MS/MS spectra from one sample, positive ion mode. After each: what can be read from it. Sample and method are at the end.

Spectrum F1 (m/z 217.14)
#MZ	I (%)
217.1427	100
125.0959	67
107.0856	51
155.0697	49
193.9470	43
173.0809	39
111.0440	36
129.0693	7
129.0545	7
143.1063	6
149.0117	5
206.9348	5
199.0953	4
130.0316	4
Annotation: Low-mass fragments fit 143.1063 C8H15O2+. No formula scored well. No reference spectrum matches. tR 2.1 min.

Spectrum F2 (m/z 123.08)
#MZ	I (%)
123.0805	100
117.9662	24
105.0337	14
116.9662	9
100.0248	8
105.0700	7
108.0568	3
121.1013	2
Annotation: Low-mass fragments fit 105.0700 C8H9+. No formula scored well. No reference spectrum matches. tR 2.0 min.

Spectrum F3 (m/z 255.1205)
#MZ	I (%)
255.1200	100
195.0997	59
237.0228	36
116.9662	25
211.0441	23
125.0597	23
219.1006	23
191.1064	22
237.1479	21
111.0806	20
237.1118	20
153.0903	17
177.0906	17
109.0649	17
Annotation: Low-mass fragments fit 111.0806 C7H11O+. No formula scored well. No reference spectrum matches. tR 2.1 min.

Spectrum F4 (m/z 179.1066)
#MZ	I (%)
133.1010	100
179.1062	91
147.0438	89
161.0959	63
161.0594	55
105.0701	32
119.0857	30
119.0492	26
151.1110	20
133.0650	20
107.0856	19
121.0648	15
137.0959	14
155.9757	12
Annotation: Low-mass fragments fit 137.0959 C9H13O+, 133.1010 C10H13+, 121.0648 C8H9O+, 119.0857 C9H11+, 107.0856 C8H11+, 105.0701 C8H9+. No formula scored well. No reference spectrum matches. tR 2.2 min.

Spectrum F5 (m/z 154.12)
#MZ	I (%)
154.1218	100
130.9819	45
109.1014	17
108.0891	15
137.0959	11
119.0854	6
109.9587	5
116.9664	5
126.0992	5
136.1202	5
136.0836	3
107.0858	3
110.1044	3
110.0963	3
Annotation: Low-mass fragments fit 110.0963 C7H12N+. No formula scored well. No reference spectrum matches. tR 2.2 min.

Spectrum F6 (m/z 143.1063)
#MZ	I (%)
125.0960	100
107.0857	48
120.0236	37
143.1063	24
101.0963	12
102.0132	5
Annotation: Low-mass fragments fit 125.0960 C8H13O+, 101.0963 C6H13O+. No formula scored well. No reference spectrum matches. tR 2.2 min.

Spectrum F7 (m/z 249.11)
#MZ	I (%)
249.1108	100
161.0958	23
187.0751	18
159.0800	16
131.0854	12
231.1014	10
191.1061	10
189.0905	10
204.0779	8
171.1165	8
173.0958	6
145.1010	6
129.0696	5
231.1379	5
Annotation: Low-mass fragments fit 171.1165 C13H15+, 145.1010 C11H13+, 129.0696 C10H9+. No formula scored well. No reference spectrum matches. tR 2.0 min.

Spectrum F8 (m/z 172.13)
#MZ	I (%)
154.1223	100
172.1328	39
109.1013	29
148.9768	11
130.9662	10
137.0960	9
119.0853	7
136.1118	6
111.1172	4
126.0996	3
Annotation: No formula scored well. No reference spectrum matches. tR 2.2 min.

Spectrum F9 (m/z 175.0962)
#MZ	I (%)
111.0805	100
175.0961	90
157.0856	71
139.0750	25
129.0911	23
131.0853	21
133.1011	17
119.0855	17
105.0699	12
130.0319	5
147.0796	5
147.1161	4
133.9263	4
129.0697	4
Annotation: Low-mass fragments fit 157.0856 C8H13O3+, 129.0911 C7H13O2+, 111.0805 C7H11O+. No formula scored well. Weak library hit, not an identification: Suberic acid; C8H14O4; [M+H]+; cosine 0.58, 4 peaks. tR 2.2 min.

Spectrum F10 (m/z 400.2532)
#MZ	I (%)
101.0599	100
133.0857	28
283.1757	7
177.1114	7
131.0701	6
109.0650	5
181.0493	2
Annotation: Low-mass fragments fit 133.0857 C6H13O3+, 131.0701 C6H11O3+, 101.0599 C5H9O2+. Possible markers: 133.0857 (polyethylene glycol unit). No formula scored well. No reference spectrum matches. tR 2.2 min.

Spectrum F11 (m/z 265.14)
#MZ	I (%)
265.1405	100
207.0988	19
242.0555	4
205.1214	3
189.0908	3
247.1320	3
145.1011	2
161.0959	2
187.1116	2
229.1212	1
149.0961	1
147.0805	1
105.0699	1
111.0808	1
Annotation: No formula scored well. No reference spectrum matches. tR 2.1 min.

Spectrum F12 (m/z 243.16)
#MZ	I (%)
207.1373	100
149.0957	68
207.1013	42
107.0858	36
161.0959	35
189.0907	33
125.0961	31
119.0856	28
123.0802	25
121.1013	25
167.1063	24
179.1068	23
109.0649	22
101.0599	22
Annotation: Low-mass fragments fit 125.0961 C8H13O+, 123.0802 C8H11O+, 109.0649 C7H9O+, 107.0858 C8H11+, 101.0599 C5H9O2+. No formula scored well. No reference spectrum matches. tR 2.1 min.

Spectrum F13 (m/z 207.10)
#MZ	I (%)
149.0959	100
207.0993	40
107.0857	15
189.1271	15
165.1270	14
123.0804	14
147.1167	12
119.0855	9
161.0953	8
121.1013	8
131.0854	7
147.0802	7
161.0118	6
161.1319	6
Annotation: Low-mass fragments fit 149.0959 C10H13O+, 147.1167 C11H15+, 131.0854 C10H11+, 123.0804 C8H11O+, 119.0855 C9H11+, 107.0857 C8H11+. No formula scored well. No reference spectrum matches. tR 2.1 min.

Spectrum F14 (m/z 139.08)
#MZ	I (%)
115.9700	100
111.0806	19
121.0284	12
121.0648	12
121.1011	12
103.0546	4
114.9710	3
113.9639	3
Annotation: No formula scored well. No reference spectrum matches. tR 2.1 min.

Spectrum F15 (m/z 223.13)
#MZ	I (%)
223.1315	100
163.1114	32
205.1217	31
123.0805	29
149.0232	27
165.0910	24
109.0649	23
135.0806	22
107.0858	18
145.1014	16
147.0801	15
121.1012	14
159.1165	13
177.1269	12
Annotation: No formula scored well. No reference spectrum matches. tR 2.0 min.

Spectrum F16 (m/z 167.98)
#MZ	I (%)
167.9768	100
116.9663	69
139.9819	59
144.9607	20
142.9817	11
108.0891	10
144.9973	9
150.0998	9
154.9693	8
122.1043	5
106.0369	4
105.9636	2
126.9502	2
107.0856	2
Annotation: Reads as inorganic or metal-containing ion. (p = 0.80). tR 2.1 min.

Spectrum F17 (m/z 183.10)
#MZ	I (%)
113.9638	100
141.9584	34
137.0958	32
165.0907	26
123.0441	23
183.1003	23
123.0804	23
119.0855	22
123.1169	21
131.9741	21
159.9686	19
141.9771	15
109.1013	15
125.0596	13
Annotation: Low-mass fragments fit 137.0958 C9H13O+, 125.0596 C7H9O2+, 123.1169 C9H15+, 123.0804 C8H11O+, 123.0441 C7H7O2+, 119.0855 C9H11+, 109.1013 C8H13+. No formula scored well. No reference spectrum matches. tR 2.2 min.

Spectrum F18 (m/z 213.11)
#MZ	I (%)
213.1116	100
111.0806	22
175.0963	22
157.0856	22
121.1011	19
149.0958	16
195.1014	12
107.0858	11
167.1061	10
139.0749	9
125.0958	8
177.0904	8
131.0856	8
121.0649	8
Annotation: Low-mass fragments fit 157.0856 C8H13O3+, 149.0958 C10H13O+, 125.0958 C8H13O+. No formula scored well. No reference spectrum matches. tR 2.2 min.

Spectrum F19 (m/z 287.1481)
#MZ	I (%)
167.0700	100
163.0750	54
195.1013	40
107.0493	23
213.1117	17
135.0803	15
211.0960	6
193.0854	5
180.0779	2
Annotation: Low-mass fragments fit 135.0803 C9H11O+, 107.0493 C7H7O+. No formula scored well. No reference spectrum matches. tR 2.1 min.

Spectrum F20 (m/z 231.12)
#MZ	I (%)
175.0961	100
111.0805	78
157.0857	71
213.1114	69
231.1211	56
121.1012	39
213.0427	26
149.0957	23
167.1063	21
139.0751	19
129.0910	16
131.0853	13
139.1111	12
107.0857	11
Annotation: Low-mass fragments fit 157.0857 C8H13O3+, 131.0853 C10H11+, 107.0857 C8H11+. No formula scored well. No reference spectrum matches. tR 2.2 min.

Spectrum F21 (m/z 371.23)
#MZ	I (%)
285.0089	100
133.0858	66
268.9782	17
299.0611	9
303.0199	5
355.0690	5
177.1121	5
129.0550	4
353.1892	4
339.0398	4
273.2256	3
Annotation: Reads as siloxane background ion. (p = 0.95). tR 2.0 min.

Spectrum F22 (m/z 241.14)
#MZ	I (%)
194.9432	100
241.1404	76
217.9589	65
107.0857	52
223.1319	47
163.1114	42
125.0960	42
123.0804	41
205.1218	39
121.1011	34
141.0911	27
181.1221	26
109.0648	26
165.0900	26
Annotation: No formula scored well. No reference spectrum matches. tR 2.2 min.

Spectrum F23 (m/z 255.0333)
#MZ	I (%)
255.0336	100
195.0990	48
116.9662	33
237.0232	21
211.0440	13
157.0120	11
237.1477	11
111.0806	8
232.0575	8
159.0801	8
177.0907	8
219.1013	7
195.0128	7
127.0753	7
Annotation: No formula scored well. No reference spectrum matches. tR 2.2 min.

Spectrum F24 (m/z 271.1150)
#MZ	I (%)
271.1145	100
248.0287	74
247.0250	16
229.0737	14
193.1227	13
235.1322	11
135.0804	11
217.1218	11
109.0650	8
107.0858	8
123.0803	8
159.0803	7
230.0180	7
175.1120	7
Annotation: Low-mass fragments fit 135.0804 C9H11O+, 109.0650 C7H9O+, 107.0858 C8H11+. No formula scored well. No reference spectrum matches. tR 2.2 min.

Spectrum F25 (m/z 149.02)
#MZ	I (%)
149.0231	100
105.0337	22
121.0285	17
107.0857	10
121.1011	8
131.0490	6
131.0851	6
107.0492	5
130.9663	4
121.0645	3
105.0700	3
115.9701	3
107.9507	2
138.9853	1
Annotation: No formula scored well. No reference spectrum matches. tR 2.1 min.

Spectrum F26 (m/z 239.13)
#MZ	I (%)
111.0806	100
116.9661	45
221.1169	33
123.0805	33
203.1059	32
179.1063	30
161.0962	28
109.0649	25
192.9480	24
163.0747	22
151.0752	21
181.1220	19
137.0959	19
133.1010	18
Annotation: Low-mass fragments fit 133.1010 C10H13+. No formula scored well. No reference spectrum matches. tR 2.1 min.

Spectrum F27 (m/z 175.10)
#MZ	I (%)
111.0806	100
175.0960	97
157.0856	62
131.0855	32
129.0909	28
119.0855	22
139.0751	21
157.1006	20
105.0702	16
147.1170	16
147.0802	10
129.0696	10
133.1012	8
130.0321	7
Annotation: Low-mass fragments fit 133.1012 C10H13+, 131.0855 C10H11+, 129.0696 C10H9+, 119.0855 C9H11+, 105.0702 C8H9+. No formula scored well. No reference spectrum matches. tR 2.1 min.

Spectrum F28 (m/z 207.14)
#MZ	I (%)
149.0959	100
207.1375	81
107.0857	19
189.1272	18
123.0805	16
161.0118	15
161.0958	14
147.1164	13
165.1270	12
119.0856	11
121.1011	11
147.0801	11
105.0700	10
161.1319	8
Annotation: Low-mass fragments fit 107.0857 C8H11+, 105.0700 C8H9+. No formula scored well. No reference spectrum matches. tR 2.1 min.

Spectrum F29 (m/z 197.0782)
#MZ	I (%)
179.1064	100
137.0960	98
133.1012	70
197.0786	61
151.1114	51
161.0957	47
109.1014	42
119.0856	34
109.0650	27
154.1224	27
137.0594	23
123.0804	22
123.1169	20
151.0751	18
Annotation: No formula scored well. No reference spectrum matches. tR 2.1 min.

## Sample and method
The study covers: Homo sapiens, Felis catus
MS platform: qExactive
Method: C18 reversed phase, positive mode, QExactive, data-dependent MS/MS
Extract: 70% methanol swab extract
Data set: Fermentation Festival Samples GNPS
